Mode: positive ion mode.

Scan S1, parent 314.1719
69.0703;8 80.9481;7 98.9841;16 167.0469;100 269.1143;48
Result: Neutral losses: C2H7N to 269.1143. Small ions: 69.0703 C5H9+. tR 1.8 min.

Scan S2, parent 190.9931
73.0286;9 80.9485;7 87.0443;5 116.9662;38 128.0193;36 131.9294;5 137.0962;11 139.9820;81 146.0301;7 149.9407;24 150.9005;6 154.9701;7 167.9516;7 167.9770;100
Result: Reads as inorganic or metal-containing ion. (p = 0.80). tR 1.8 min.

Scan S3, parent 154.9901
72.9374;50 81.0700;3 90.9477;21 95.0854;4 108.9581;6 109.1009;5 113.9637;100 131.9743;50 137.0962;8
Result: Reads as inorganic or metal-containing ion. (p = 0.80). tR 1.8 min.

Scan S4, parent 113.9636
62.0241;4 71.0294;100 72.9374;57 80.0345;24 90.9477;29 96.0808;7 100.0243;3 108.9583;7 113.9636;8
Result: Likely iron adduct ion: FeC2H4NO+. A better scan would help confirm this. (p = 0.95). tR 1.8 min.

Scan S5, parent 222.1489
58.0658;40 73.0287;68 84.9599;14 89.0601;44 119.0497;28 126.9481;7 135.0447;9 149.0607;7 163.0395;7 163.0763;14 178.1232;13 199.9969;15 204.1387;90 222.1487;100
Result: Ion formula C13H20NO2+; adduct and structure open. A better scan would help confirm this. (p = 0.97). tR 1.8 min.
Fragment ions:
  73.0287 C3H5O2+
  119.0497 C8H7O+
  135.0447 C8H7O2+
  149.0607 C9H9O2+
  163.0763 C10H11O2+
  178.1232 C11H16NO+
  204.1387 C13H18NO+
  222.1487 C13H20NO2+ (precursor)

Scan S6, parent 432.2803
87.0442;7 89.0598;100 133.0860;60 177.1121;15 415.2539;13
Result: [M+NH4]+ of C18H38O10, probably Nonaethylene glycol, OCCOCCOCCOCCOCCOCCOCCOCCOCCO. Class: Organooxygen compounds. (p = 0.88). tR 1.9 min.
Fragment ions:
  87.0442 C4H7O2+
  89.0598 C4H9O2+
  133.0860 C6H13O3+
  177.1121 C8H17O4+
  415.2539 C18H39O10+
Possible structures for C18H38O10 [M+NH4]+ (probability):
  Nonaethylene glycol, OCCOCCOCCOCCOCCOCCOCCOCCOCCO (88%)
  none of these (12%)

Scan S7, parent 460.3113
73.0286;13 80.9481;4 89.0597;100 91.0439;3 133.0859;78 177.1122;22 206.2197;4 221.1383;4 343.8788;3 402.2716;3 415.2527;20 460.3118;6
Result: [M+NH4]+ of C20H42O10; best candidate, uncertain: PEG-10EO, CCOCCOCCOCCOCCOCCOCCOCCOCCOCCO. Class: Organooxygen compounds. (p = 0.53). tR 1.9 min.
Fragment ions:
  73.0286 C3H5O2+
  89.0597 C4H9O2+
  133.0859 C6H13O3+
  177.1122 C8H17O4+
  221.1383 C10H21O5+
  415.2527 C18H39O10+
  460.3118 C20H46NO10+ (precursor)
Possible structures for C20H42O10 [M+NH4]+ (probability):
  PEG-10EO, CCOCCOCCOCCOCCOCCOCCOCCOCCOCCO (53%)
  none of these (47%)

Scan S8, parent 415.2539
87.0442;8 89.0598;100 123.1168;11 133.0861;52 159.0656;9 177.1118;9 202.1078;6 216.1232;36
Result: [M+H]+ of C18H38O10, probably Nonaethylene glycol, OCCOCCOCCOCCOCCOCCOCCOCCOCCO. (p = 0.86). tR 1.9 min.
Fragment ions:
  87.0442 C4H7O2+
  89.0598 C4H9O2+
  123.1168 C9H15+
  133.0861 C6H13O3+
  159.0656 C7H11O4+
  177.1118 C8H17O4+
Possible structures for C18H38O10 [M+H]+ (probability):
  Nonaethylene glycol, OCCOCCOCCOCCOCCOCCOCCOCCOCCO (86%)
  none of these (14%)

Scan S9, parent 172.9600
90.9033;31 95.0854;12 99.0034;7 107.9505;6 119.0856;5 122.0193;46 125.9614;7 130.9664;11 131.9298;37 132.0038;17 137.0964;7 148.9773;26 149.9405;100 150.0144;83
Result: Reads as inorganic or metal-containing ion. (p = 0.80). tR 1.9 min.

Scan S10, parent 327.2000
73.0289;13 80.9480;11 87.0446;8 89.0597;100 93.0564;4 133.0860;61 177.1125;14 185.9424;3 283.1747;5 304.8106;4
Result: [M+H]+ of C14H30O8, probably heptaethylene glycol, OCCOCCOCCOCCOCCOCCOCCO. Class: Organooxygen compounds. (p = 0.74). tR 1.9 min.
Fragment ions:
  73.0289 C3H5O2+
  87.0446 C4H7O2+
  89.0597 C4H9O2+
  133.0860 C6H13O3+
  177.1125 C8H17O4+
  283.1747 C12H27O7+
Possible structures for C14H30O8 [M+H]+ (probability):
  heptaethylene glycol, OCCOCCOCCOCCOCCOCCOCCO (74%)
  none of these (26%)

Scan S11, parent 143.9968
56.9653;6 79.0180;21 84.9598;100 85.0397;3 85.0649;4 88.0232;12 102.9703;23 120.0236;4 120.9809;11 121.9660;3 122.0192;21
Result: Reads as inorganic or metal-containing ion. A better scan would help confirm this. (p = 0.78). tR 1.9 min.

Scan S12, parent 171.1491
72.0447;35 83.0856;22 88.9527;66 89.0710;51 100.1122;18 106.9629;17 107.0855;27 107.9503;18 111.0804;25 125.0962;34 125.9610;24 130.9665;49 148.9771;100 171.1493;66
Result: Likely formula C9H18N2O ([M+H]+, ion C9H19N2O+). Much of the strong signal is not assigned to this ion. tR 1.9 min.

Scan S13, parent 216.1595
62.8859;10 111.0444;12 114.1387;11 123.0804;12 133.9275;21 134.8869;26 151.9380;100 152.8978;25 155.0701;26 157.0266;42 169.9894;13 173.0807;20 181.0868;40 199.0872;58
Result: Best ion formula, uncertain: C11H22NO3+. Much of the strong signal is not assigned to this ion. tR 1.9 min.

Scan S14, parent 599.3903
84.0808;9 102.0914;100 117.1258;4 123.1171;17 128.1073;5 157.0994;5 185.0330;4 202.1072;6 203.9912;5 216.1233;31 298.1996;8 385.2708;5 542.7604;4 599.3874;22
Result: Small ions: 128.1073 C7H14NO+, 123.1171 C9H15+, 84.0808 C5H10N+. tR 1.9 min.

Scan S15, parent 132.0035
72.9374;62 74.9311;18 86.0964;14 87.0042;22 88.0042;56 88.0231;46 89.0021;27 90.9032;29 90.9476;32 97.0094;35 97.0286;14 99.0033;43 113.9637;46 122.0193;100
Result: Unknown. tR 1.9 min.

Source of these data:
Source given for the study: environmental samples
Acquired on: Q Exactive
Preparation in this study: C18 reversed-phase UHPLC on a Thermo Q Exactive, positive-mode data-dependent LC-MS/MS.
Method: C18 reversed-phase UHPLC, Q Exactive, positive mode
Study: EMP 500 Metabolomics
